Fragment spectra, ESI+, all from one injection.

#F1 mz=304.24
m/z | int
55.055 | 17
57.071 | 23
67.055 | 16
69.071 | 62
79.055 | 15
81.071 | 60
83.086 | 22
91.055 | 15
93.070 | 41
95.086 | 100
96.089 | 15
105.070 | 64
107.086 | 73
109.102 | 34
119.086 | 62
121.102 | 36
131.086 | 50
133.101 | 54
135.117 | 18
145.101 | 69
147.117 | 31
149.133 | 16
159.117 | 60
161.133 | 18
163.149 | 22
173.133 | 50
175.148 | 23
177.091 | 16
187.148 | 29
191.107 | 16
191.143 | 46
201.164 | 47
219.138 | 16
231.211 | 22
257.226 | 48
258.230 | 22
Low-mass fragments fit 173.133 C13H17+, 163.149 C12H19+, 131.086 C10H11+, 119.086 C9H11+, 109.102 C8H13+, 107.086 C8H11+, 105.070 C8H9+, 95.086 C7H11+, 93.070 C7H9+, 91.055 C7H7+, 83.086 C6H11+, 81.071 C6H9+, 79.055 C6H7+, 67.055 C5H7+. No formula scored well. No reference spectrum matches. Retention 4.1 min.

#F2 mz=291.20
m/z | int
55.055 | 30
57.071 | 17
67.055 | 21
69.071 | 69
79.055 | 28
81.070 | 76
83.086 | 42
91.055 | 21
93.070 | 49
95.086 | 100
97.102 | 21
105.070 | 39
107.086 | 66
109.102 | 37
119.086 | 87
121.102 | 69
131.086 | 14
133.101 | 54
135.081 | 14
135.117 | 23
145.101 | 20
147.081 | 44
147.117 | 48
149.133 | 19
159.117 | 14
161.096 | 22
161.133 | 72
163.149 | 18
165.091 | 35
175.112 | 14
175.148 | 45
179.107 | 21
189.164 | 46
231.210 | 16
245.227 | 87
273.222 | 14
Low-mass fragments fit 97.102 C7H13+, 91.055 C7H7+, 83.086 C6H11+, 81.070 C6H9+, 79.055 C6H7+, 69.071 C5H9+, 67.055 C5H7+. Possible markers: 91.055 (benzyl or tropylium). No formula scored well. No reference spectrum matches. Retention 4.1 min.

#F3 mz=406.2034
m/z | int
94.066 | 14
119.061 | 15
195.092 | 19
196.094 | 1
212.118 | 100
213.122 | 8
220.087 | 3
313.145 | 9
Low-mass fragments fit 119.061 C7H7N2+, 94.066 C6H8N+. No formula scored well. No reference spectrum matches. Retention 4.2 min.

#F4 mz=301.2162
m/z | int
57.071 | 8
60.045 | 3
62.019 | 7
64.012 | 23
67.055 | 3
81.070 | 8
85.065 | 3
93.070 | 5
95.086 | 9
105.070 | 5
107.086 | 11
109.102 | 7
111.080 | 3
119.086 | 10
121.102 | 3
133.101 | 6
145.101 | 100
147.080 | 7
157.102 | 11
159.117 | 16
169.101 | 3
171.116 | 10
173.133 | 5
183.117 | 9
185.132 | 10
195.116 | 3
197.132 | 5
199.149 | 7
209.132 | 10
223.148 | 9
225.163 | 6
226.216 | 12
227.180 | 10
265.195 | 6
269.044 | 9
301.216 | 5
Low-mass fragments fit 171.116 C13H15+, 157.102 C12H13+, 119.086 C9H11+, 109.102 C8H13+, 107.086 C8H11+, 105.070 C8H9+, 95.086 C7H11+, 93.070 C7H9+, 81.070 C6H9+, 57.071 C4H9+. No formula scored well. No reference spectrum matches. Retention 4.2 min.

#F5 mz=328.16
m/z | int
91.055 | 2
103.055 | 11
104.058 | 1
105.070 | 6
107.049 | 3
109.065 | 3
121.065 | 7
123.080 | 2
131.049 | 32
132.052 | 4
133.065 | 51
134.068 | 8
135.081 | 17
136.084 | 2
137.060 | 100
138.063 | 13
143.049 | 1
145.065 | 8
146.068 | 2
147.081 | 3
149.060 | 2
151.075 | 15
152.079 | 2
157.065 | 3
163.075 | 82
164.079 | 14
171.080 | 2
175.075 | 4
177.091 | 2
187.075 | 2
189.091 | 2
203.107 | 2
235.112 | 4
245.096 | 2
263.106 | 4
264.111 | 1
Low-mass fragments fit 121.065 C8H9O+, 105.070 C8H9+, 103.055 C8H7+. No formula scored well. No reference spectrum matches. Retention 4.2 min.

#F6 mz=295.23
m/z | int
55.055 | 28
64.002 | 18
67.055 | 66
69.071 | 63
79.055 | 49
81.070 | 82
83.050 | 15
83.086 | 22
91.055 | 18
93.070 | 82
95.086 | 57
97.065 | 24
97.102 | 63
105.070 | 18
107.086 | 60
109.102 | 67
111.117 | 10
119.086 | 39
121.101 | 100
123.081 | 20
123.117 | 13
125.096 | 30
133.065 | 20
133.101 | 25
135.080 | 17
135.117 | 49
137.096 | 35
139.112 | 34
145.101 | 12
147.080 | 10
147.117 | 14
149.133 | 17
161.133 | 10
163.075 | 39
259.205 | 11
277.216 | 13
Low-mass fragments fit 95.086 C7H11+, 93.070 C7H9+, 91.055 C7H7+, 83.086 C6H11+, 83.050 C5H7O+, 81.070 C6H9+, 79.055 C6H7+, 69.071 C5H9+, 67.055 C5H7+, 55.055 C4H7+. Possible markers: 91.055 (benzyl or tropylium). No formula scored well. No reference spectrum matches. Retention 4.2 min.

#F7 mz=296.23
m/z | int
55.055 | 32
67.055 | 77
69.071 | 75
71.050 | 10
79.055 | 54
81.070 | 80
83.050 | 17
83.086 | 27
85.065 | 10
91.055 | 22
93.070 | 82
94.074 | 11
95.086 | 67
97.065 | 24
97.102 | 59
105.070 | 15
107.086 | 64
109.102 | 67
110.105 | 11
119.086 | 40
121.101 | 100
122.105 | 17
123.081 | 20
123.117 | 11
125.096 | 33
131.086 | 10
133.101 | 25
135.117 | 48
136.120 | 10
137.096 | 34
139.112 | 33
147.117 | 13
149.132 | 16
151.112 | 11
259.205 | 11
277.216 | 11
Ion formula C18H31O3+; adduct and structure open. What was isolated is the M+1 isotope of that ion. Retention 4.2 min.

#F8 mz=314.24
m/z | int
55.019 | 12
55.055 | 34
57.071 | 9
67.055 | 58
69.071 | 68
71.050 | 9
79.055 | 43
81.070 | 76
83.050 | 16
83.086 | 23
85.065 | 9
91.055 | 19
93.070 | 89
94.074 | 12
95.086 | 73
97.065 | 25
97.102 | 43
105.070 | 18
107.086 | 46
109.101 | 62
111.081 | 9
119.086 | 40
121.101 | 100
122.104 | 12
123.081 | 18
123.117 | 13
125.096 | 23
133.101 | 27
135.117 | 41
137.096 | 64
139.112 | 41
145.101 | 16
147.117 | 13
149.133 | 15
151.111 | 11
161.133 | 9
Low-mass fragments fit 111.081 C7H11O+, 109.101 C8H13+, 107.086 C8H11+, 105.070 C8H9+, 97.102 C7H13+, 97.065 C6H9O+, 95.086 C7H11+, 93.070 C7H9+, 91.055 C7H7+, 85.065 C5H9O+, 83.086 C6H11+, 83.050 C5H7O+, 81.070 C6H9+, 79.055 C6H7+, 71.050 C4H7O+, 69.071 C5H9+, 67.055 C5H7+, 57.071 C4H9+, 55.019 C3H3O+. Possible markers: 91.055 (benzyl or tropylium). No formula scored well. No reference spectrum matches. Retention 4.2 min.

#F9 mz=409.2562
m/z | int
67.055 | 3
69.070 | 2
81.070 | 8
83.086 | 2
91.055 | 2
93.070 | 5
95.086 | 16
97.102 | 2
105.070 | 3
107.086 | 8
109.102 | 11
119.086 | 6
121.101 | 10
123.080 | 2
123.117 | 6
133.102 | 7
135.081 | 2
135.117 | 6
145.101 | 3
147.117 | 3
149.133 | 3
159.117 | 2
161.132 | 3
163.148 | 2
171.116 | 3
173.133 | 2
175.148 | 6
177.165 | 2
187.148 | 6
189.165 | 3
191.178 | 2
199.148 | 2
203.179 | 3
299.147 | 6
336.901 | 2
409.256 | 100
Low-mass fragments fit 173.133 C13H17+, 135.081 C9H11O+, 123.080 C8H11O+, 119.086 C9H11+, 109.102 C8H13+, 107.086 C8H11+, 105.070 C8H9+, 97.102 C7H13+, 95.086 C7H11+, 93.070 C7H9+, 91.055 C7H7+, 83.086 C6H11+, 81.070 C6H9+, 69.070 C5H9+, 67.055 C5H7+. No formula scored well. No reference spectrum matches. Retention 4.3 min.

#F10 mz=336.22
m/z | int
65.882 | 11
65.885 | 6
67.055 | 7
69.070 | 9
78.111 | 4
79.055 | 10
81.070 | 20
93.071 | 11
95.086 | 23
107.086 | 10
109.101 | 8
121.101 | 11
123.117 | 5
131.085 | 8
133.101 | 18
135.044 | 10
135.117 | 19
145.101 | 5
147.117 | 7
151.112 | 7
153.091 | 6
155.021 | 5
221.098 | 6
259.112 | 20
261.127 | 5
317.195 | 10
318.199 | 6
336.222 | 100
Low-mass fragments fit 131.085 C10H11+, 109.101 C8H13+, 107.086 C8H11+, 95.086 C7H11+, 93.071 C7H9+, 81.070 C6H9+, 79.055 C6H7+, 69.070 C5H9+, 67.055 C5H7+. No formula scored well. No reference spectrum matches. Retention 4.3 min.

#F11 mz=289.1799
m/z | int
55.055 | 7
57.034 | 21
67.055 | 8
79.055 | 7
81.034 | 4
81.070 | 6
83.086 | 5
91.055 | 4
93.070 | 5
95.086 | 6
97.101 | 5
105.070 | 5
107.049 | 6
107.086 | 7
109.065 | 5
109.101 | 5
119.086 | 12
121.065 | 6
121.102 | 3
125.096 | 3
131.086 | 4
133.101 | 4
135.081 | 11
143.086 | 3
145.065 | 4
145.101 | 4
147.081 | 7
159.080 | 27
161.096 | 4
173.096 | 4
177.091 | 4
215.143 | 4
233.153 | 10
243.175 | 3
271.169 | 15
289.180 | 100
Low-mass fragments fit 143.086 C11H11+, 135.081 C9H11O+, 131.086 C10H11+, 125.096 C8H13O+, 121.065 C8H9O+, 119.086 C9H11+, 109.101 C8H13+, 109.065 C7H9O+, 107.086 C8H11+, 107.049 C7H7O+, 105.070 C8H9+, 97.101 C7H13+, 95.086 C7H11+, 93.070 C7H9+, 91.055 C7H7+, 83.086 C6H11+, 81.070 C6H9+, 81.034 C5H5O+, 79.055 C6H7+, 67.055 C5H7+, 55.055 C4H7+. Possible markers: 91.055 (benzyl or tropylium). No formula scored well. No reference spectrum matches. Retention 4.3 min.

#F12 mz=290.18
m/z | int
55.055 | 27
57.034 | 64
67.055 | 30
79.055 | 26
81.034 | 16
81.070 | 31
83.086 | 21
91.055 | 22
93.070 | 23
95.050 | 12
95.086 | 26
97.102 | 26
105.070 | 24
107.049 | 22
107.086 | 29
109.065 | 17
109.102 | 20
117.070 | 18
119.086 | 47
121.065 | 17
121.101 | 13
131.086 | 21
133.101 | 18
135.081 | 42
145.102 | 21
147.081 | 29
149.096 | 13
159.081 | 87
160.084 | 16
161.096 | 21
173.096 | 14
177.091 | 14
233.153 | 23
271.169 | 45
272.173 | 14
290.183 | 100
Low-mass fragments fit 109.102 C8H13+, 97.102 C7H13+, 95.086 C7H11+, 83.086 C6H11+, 81.070 C6H9+, 81.034 C5H5O+, 79.055 C6H7+, 67.055 C5H7+. No formula scored well. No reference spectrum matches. Retention 4.3 min.

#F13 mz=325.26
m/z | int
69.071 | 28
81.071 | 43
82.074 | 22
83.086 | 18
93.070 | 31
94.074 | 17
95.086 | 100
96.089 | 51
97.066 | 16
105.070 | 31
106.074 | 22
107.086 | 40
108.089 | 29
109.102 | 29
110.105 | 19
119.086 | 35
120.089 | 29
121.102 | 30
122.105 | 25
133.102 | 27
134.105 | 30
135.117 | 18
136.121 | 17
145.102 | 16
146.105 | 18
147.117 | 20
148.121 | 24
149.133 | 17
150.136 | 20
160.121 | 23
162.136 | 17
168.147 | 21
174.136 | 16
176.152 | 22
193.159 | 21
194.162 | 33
Low-mass fragments fit 119.086 C9H11+, 109.102 C8H13+, 107.086 C8H11+, 105.070 C8H9+, 97.066 C6H9O+, 95.086 C7H11+, 93.070 C7H9+, 83.086 C6H11+, 81.071 C6H9+. No formula scored well. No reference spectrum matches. Retention 4.3 min.

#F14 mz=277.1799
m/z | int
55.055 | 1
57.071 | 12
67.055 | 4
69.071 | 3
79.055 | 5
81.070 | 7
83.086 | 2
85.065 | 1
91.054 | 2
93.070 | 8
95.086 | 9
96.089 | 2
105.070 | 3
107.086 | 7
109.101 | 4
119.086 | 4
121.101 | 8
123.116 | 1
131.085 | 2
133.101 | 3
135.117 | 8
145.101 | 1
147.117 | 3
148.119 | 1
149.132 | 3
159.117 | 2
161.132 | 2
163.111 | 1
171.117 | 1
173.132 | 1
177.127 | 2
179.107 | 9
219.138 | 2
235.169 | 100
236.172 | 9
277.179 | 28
Low-mass fragments fit 107.086 C8H11+, 95.086 C7H11+, 93.070 C7H9+, 81.070 C6H9+, 57.071 C4H9+. No formula scored well. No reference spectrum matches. Retention 4.4 min.

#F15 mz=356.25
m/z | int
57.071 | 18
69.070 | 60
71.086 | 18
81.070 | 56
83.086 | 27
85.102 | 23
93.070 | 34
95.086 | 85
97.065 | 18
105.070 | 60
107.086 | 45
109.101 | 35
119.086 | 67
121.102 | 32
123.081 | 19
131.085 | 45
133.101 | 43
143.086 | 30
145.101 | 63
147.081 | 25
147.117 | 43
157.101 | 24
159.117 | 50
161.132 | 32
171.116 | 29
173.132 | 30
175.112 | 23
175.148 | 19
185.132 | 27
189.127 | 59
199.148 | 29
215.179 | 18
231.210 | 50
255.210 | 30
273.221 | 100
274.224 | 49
Tentative composition C20H35O5+. What was isolated is the M+1 isotope of that ion. Retention 4.4 min.

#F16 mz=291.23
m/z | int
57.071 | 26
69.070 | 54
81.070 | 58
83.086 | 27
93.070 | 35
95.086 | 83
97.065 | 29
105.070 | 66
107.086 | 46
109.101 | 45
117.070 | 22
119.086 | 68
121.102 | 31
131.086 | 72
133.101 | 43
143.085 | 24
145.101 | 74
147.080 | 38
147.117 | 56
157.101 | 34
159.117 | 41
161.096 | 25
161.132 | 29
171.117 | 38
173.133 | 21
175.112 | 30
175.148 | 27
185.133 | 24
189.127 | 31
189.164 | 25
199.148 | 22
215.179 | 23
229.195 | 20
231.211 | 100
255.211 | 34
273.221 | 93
Low-mass fragments fit 173.133 C13H17+, 131.086 C10H11+, 109.101 C8H13+, 97.065 C6H9O+, 95.086 C7H11+, 83.086 C6H11+, 81.070 C6H9+, 69.070 C5H9+, 57.071 C4H9+. No formula scored well. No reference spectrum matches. Retention 4.4 min.

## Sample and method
Organism: Euphorbiaceae
Acquired on: Q-Exactive Plus
Preparation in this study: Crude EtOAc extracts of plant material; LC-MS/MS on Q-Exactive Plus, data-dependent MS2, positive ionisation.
Setting: New Caledonia
Extract: ethyl acetate
Material: plant crude extract
Method: Q-Exactive Plus, ddMS2, positive mode
Dataset: New Caledonian Euphorbiaceae part2
